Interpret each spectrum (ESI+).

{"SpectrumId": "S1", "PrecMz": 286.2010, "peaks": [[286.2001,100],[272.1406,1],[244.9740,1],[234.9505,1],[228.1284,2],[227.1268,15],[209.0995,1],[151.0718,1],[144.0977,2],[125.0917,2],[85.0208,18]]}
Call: Ion formula C15H28NO4+; adduct and structure open. Observed at 2.9 min.

{"SpectrumId": "S2", "PrecMz": 464.1916, "peaks": [[464.1904,70,"C23H30NO9+ precursor"],[425.8293,4],[381.0406,4],[380.9980,4],[379.0111,4],[368.0408,4],[361.0545,4],[337.0658,4],[321.1087,4,"C20H17O4+"],[290.1679,4],[289.1601,14],[288.1589,100,"C17H22NO3+"],[269.1809,4],[204.0719,8],[204.0297,4],[203.0670,41],[147.0586,4],[121.0249,4]]}
Call: C23H30NO9+; most likely C23H29NO9 as [M+H]+. No structure assigned. A better scan would help confirm this. Observed at 3.0 min.
Chance of each structure for C23H29NO9 [M+H]+: COc1cc(C=CC=CC(=O)N2CCCCC2)ccc1OC1OC(C(=O)O)C(O)C(O)C1O (in silico) 0.19; COc1ccc(C=CC=CC(=O)N2CCCCC2)cc1OC1OC(C(=O)O)C(O)C(O)C1O (in silico) 0.03; not listed 0.78

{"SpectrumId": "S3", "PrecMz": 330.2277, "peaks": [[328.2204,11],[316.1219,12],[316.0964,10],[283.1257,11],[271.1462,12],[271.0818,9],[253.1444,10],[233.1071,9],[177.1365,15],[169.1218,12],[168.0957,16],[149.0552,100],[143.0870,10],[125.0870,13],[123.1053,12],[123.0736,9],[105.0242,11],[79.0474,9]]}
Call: Ion formula C17H32NO5+; adduct and structure open. A better scan would help confirm this. Much of the strong signal is not assigned to this ion. Observed at 2.9 min.

{"SpectrumId": "S4", "PrecMz": 330.1098, "peaks": [[330.1100,100,"C16H17ClN5O+ precursor"],[313.0831,1,"C16H14ClN4O+ loss of NH3"],[296.1431,1],[295.1411,9],[294.1350,2,"C16H16N5O+ loss of HCl"],[289.0830,2,"C14H14ClN4O+ loss of C2H3N"],[254.1104,1],[253.1061,1,"C14H13N4O+ loss of C2H4ClN"],[248.0557,2,"C12H11ClN3O+ loss of C4H6N2"],[213.0861,1]]}
Call: Ion formula probably C16H17ClN5O+. Observed at 3.1 min.

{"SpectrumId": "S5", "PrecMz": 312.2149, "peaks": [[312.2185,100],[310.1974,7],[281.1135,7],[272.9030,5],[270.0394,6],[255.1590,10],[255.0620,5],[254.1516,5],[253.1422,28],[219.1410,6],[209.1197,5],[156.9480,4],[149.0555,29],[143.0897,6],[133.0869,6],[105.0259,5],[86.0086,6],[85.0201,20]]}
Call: Ion formula probably C17H30NO4+. A better scan would help confirm this. Observed at 3.3 min.

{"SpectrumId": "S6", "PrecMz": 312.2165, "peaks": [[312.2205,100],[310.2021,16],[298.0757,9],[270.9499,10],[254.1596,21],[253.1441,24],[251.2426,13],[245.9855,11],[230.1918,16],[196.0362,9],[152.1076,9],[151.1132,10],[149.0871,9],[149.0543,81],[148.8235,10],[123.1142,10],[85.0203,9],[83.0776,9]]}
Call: Neutral losses: C3H9N to 253.1441. Fragments with one fitting formula: 152.1076 C9H14NO+. No formula scored well. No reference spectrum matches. Observed at 3.3 min.

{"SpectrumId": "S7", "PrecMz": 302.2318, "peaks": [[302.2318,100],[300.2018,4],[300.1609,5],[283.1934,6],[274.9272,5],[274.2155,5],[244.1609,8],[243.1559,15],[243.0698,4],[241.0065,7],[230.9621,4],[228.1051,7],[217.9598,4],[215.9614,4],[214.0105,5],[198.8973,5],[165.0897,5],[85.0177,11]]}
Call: Ion formula probably C16H32NO4+. A better scan would help confirm this. Observed at 3.2 min.

{"SpectrumId": "S8", "PrecMz": 330.1100, "peaks": [[330.1101,100,"C16H17ClN5O+ precursor"],[313.0817,1,"C16H14ClN4O+ loss of NH3"],[296.1441,2],[295.1403,12],[294.1333,2,"C16H16N5O+ loss of HCl"],[289.0842,1,"C14H14ClN4O+ loss of C2H3N"],[262.0713,1,"C13H13ClN3O+ loss of C3H4N2"],[259.0929,1],[254.1144,1],[253.1067,2,"C14H13N4O+ loss of C2H4ClN"],[249.0605,1],[248.0558,2,"C12H11ClN3O+ loss of C4H6N2"],[226.0933,1],[213.0863,1]]}
Call: Ion formula probably C16H17ClN5O+. Observed at 3.0 min.

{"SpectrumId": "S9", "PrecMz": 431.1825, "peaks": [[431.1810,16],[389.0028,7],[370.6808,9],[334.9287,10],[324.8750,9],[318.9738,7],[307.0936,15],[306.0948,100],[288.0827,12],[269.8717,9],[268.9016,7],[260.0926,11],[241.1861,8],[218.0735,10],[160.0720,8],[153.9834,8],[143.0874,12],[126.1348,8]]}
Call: Formula candidates: C22H27N2O7+, score 0.13. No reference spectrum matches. Observed at 3.0 min.

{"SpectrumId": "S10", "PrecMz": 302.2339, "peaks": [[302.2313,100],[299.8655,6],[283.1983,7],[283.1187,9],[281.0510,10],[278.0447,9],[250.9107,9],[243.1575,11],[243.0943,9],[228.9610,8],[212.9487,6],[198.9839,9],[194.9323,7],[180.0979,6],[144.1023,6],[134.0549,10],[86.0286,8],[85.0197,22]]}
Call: Ion formula probably C16H32NO4+. A better scan would help confirm this. Observed at 3.3 min.

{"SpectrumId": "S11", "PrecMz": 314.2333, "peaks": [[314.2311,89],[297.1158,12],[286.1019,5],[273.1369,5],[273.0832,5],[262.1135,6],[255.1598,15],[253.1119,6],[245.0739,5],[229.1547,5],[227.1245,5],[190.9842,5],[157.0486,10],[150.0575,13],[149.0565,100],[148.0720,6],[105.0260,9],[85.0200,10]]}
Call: Ion formula probably C17H32NO4+. A better scan would help confirm this. Much of the strong signal is not assigned to this ion. Observed at 3.3 min.

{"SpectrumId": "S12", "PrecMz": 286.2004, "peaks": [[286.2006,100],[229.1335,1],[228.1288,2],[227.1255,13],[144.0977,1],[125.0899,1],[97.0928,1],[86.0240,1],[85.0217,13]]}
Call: Ion formula C15H28NO4+; adduct and structure open. Observed at 2.9 min.

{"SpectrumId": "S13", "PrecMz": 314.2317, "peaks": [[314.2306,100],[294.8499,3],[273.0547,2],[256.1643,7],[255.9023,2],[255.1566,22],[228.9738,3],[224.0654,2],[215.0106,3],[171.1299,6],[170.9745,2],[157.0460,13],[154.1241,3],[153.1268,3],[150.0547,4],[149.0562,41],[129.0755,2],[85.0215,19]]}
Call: Ion formula C17H32NO4+; adduct and structure open. Observed at 3.4 min.

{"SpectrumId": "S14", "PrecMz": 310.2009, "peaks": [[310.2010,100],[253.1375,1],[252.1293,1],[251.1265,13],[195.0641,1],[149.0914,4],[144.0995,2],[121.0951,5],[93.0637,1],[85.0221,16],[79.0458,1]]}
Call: Ion formula C17H28NO4+; adduct and structure open. Observed at 3.1 min.

{"SpectrumId": "S15", "PrecMz": 518.1127, "peaks": [[518.1160,100,"C24H22ClFN3O7+ precursor"],[412.8861,10],[398.0368,9],[354.8830,9],[345.0879,12],[343.1814,8],[342.0804,23,"C18H14ClFN3O+"],[341.0575,8],[326.0873,7],[325.0712,13],[325.0341,7],[324.0695,51,"C18H12ClFN3+"],[314.1177,10],[297.0560,12],[270.0476,15],[262.1107,10],[205.0280,7],[151.0656,9,"C8H8FN2+"]]}
Call: Ion formula probably C24H22ClFN3O7+. Observed at 2.8 min.
Chance of each structure for C24H21ClFN3O7 [M+H]+: 1-hydroxymidazolam beta-glucuronide, O=C(O)C1OC(OCc2ncc3n2-c2ccc(Cl)cc2C(c2ccccc2F)=NC3)C(O)C(O)C1O 0.34; 4-hydroxymidazolam beta-glucuronide, Cc1ncc2n1-c1ccc(Cl)cc1C(c1ccccc1F)=NC2OC1OC(C(=O)O)C(O)C(O)C1O 0.11; O=C(O)C1OC(OCc2cnc3n2-c2ccc(Cl)cc2C(c2ccccc2F)=NC3)C(O)C(O)C1O 0.09; not listed 0.46

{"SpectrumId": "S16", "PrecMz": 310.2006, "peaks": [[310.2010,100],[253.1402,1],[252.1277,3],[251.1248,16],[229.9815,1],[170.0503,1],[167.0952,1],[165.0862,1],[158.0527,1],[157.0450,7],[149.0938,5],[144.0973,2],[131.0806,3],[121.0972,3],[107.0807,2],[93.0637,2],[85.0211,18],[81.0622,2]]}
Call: Ion formula C17H28NO4+; adduct and structure open. Observed at 3.0 min.

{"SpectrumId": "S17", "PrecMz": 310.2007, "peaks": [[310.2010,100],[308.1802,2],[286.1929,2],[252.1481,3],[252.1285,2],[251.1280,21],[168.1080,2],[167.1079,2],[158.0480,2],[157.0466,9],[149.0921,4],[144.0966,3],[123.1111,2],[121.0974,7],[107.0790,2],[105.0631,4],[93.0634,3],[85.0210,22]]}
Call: Ion formula C17H28NO4+; adduct and structure open. Observed at 3.0 min.

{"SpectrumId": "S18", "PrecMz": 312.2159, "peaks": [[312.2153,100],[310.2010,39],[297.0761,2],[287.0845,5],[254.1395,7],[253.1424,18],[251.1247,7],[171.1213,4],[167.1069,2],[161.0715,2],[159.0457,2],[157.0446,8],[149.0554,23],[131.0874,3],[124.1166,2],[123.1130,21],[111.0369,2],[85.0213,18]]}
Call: Ion formula probably C17H30NO4+. Observed at 3.0 min.

{"SpectrumId": "S19", "PrecMz": 464.1919, "peaks": [[464.1947,100,"C23H30NO9+ precursor"],[383.9868,5],[291.1578,5,"C17H23O4+"],[289.1601,16],[288.1573,83,"C17H22NO3+"],[287.1231,4],[286.2319,6],[271.0245,5],[267.0563,4],[251.1649,4,"C15H23O3+"],[237.1902,5],[204.0674,13],[203.0700,39,"C12H11O3+"],[175.0753,10,"C11H11O2+"],[165.0496,5],[164.9232,4],[137.0561,6],[115.0692,4]]}
Call: C23H30NO9+; most likely C23H29NO9 as [M+H]+. No structure assigned. Observed at 3.0 min.
Chance of each structure for C23H29NO9 [M+H]+: COc1cc(C=CC=CC(=O)N2CCCCC2)ccc1OC1OC(C(=O)O)C(O)C(O)C1O (in silico) 0.20; not listed 0.80

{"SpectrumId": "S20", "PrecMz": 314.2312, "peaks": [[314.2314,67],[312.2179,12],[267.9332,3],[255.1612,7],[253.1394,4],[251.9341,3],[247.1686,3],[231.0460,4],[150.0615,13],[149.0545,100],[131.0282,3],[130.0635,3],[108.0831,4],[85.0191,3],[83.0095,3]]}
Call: Ion formula C17H32NO4+; adduct and structure open. A better scan would help confirm this. Much of the strong signal is not assigned to this ion. Observed at 3.3 min.

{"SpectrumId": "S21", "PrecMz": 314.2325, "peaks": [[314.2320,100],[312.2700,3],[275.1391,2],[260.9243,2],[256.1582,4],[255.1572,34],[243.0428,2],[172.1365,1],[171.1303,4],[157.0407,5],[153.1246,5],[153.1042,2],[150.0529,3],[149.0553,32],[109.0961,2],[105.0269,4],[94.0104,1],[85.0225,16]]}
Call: Ion formula C17H32NO4+; adduct and structure open. Observed at 3.3 min.

{"SpectrumId": "S22", "PrecMz": 248.1669, "peaks": [[248.1665,17,"C12H26NO2S+ precursor"],[246.0824,8],[235.0345,6],[232.1473,47],[231.1405,100,"C12H23O2S+ loss of NH3"],[212.9203,9],[186.0198,6],[178.8867,8],[171.1333,17],[154.1351,9],[153.1250,26],[143.0961,7],[141.1236,5],[135.1185,10],[126.9384,6],[115.0690,9]]}
Call: Ion formula probably C12H26NO2S+. This ion alone may not settle the call. Observed at 3.2 min.

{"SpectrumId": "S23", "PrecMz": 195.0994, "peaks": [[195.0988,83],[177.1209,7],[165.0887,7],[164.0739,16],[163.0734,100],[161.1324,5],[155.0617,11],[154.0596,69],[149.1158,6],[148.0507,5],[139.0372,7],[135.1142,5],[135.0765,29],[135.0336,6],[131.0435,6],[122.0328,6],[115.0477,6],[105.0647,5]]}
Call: Ion formula C11H15O3+; adduct and structure open. A better scan would help confirm this. Observed at 2.9 min.

{"SpectrumId": "S24", "PrecMz": 431.2437, "peaks": [[431.2433,94,"C25H35O6+ precursor"],[429.1831,4],[373.0322,4],[371.0004,4],[347.3723,4],[345.0375,6],[256.2104,18],[255.2105,100,"C19H27+"],[222.1909,4],[214.1568,4],[185.1285,3],[173.1261,9],[161.1248,9],[159.1076,4],[147.1129,9],[145.1061,7],[133.0960,9],[95.0801,3]]}
Call: Ion formula C25H35O6+; adduct and structure open. A better scan would help confirm this. Observed at 3.4 min.
Chance of each structure for C25H38O8 [M+H-2H2O]+: Androsterone glucuronide, CC12CCC3C(CCC4CC(OC5OC(C(=O)O)C(O)C(O)C5O)CCC43C)C1CCC2=O 0.30; not listed 0.70

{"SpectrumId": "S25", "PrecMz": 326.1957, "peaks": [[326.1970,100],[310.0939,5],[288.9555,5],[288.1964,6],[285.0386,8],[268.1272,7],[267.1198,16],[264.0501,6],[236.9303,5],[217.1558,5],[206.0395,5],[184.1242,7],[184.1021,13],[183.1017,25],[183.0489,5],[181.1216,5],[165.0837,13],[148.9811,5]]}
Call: Ion formula probably C17H28NO5+. A better scan would help confirm this. Observed at 3.2 min.

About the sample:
Source: Homo sapiens
MS platform: maXis
Clinical group: healthy
Material: urine
Project: DrugMetabolism
